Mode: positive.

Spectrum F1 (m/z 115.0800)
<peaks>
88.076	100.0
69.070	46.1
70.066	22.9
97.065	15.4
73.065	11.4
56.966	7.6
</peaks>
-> No formula scored well. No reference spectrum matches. Observed at 267 s.

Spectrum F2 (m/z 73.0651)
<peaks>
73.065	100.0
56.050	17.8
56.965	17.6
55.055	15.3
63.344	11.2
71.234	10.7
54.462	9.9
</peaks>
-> The ion is C4H9O+. A better scan would help confirm this. Observed at 268 s.

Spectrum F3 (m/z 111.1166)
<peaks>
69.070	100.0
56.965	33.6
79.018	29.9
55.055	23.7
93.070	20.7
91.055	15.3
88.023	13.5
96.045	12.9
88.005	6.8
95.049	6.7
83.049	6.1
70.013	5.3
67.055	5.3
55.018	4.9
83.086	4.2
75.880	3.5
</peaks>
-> The ion is C8H15+. A better scan would help confirm this. Observed at 268 s.

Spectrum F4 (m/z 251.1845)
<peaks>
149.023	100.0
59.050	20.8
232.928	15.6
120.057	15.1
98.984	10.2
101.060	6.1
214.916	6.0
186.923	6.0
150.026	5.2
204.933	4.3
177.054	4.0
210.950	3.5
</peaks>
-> Ion formula probably C12H27O5+. This spectrum alone may not be enough to confirm it. Some main peaks are unassigned, so the spectrum may be mixed. Observed at 269 s.

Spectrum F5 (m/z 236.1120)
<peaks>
159.065	100.0 <C7H11O4+>
191.059	33.4
101.060	29.3 <C5H9O2+>
172.943	29.2
113.964	17.9
154.932	16.2
114.967	10.1
162.969	10.1
115.964	9.9
150.984	8.6
90.023	8.0
217.194	7.9
197.867	7.7
95.086	7.3 <C7H11+>
107.093	7.2
223.198	7.1
57.071	6.3 <C4H9+>
62.929	6.1
54.968	5.9
</peaks>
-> Tentatively triacetin, CC(=O)OCC(COC(C)=O)OC(C)=O (C9H14O6, [M+NH4]+). (p = 0.55). Observed at 267 s.
Candidates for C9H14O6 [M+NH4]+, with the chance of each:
triacetin, CC(=O)OCC(COC(C)=O)OC(C)=O, p=55%
1,1-diacetyloxypropan-2-yl acetate, CC(=O)OC(C)C(OC(C)=O)OC(C)=O, p=7%
none of these, p=38%

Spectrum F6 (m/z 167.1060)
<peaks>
107.086	100.0 <C8H11+>
123.117	53.4 <C9H15+>
109.065	40.8 <C7H9O+>
109.101	39.9 <C8H13+>
93.070	39.8 <C7H9+>
81.070	37.9 <C6H9+>
151.111	35.5
133.101	33.2
95.086	21.9 <C7H11+>
111.081	18.6 <C7H11O+>
128.951	17.5
123.080	15.8 <C8H11O+>
67.055	8.3 <C5H7+>
79.055	7.1 <C6H7+>
91.055	7.0 <C7H7+>
111.044	6.9 <C6H7O2+>
69.070	5.4 <C5H9+>
132.958	5.3
105.070	4.9 <C8H9+>
141.054	4.6
108.089	4.4
125.096	4.4 <C8H13O+>
</peaks>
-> Ion C10H15O2+, likely [M+H]+ of C10H14O2; structure open. (p = 0.76). Observed at 267 s.
Candidates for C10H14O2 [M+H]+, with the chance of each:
Nepetalactone, CC1=COC(=O)C2C(C)CCC12, p=7%
Wine lactone, CC1=CC2OC(=O)C(C)C2CC1, p=4%
none of these, p=89%

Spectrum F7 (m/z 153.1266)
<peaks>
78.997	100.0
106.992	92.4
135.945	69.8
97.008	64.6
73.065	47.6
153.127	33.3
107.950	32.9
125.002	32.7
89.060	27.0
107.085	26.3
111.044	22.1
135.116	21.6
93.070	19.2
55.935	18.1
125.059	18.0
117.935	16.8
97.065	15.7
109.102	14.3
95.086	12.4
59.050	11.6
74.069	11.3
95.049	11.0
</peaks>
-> Ion C10H17O+, likely [M+H]+ of C10H16O; structure open. Some main peaks are unassigned, so the spectrum may be mixed. Observed at 269 s.

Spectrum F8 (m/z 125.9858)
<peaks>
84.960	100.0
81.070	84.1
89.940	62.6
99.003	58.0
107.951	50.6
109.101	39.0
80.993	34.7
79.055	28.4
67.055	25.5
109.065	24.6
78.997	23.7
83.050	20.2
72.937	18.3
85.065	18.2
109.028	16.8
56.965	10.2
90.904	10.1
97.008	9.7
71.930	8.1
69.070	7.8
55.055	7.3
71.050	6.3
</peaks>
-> No formula scored well. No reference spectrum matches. Observed at 266 s.

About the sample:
The study covers: Bacteria, Fungi
Mass spectrometer: Q Exactive Plus
Run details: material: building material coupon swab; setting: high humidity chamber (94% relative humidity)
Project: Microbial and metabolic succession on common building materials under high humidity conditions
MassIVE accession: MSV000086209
